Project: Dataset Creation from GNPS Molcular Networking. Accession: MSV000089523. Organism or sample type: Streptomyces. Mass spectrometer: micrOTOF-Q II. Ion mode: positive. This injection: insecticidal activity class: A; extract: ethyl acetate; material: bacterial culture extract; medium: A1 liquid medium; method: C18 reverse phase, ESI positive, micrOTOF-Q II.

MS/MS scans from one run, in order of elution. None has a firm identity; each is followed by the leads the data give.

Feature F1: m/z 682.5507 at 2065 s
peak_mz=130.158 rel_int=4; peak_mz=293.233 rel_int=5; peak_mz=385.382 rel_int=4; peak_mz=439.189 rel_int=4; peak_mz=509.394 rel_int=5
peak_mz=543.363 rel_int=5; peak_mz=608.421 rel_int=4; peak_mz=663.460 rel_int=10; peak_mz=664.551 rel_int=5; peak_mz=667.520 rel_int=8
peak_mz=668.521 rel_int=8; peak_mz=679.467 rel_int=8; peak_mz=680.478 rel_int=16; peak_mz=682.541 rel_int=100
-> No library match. No formula scored well. Fragments with one fitting formula: 130.158 C8H20N+.

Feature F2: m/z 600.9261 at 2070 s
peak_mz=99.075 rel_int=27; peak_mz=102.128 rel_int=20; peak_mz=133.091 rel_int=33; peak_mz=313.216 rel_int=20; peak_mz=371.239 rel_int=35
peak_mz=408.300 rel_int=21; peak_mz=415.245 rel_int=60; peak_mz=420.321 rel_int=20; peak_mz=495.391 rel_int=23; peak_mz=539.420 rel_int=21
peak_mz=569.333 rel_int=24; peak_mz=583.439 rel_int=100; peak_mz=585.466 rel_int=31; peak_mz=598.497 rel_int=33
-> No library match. No formula scored well. Fragments with one fitting formula: 102.128 C6H16N+.

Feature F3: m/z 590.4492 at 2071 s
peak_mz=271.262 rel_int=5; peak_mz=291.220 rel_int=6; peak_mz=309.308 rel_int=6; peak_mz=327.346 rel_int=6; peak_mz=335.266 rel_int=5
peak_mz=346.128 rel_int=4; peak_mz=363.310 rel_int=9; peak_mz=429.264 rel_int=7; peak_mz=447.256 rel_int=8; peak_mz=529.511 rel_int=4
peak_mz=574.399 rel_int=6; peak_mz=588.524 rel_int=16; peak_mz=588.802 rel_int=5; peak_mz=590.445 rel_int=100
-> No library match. No formula scored well.

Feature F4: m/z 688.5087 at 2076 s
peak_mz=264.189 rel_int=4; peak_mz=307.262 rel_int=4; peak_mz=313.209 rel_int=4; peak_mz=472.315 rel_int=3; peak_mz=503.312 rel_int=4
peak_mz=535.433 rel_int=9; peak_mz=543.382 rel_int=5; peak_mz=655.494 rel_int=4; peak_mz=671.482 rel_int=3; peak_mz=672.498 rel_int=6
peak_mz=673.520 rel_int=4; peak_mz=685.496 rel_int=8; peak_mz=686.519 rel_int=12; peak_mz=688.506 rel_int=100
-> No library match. No formula scored well.

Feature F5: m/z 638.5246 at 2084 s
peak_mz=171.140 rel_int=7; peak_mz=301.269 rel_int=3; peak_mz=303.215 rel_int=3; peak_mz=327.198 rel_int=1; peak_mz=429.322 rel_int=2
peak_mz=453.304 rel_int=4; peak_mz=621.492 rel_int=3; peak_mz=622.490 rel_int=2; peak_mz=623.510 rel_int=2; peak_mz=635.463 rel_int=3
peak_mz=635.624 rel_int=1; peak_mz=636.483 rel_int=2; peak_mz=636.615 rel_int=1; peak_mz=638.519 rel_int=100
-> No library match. No formula scored well. Mass differences fit NH3 to 621.492.

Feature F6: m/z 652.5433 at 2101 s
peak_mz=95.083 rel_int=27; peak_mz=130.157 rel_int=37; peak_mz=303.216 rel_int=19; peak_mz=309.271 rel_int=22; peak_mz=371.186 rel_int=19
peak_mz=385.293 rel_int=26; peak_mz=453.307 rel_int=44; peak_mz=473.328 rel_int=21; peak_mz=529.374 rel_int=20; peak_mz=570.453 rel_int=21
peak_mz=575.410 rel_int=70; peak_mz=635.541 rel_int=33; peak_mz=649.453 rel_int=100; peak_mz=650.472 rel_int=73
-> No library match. No formula scored well. Fragments with one fitting formula: 130.157 C8H20N+.

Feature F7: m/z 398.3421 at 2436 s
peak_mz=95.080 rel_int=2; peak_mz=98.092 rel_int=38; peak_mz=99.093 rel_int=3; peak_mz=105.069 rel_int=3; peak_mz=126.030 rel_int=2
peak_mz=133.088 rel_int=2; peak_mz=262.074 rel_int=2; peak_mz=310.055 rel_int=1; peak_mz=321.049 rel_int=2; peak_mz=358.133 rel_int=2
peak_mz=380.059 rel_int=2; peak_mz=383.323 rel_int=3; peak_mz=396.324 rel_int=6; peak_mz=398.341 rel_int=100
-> Tentative composition C27H44NO+.

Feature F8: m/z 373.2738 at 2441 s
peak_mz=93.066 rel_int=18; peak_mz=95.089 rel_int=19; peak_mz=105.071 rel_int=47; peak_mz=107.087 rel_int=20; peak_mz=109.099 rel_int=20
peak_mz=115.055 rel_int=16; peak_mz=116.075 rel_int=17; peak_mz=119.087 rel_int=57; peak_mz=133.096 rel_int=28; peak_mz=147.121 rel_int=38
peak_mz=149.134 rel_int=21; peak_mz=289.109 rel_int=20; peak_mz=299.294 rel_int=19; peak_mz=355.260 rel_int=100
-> Tentative composition C24H37O3+. Some main peaks are unassigned, so the spectrum may be mixed.
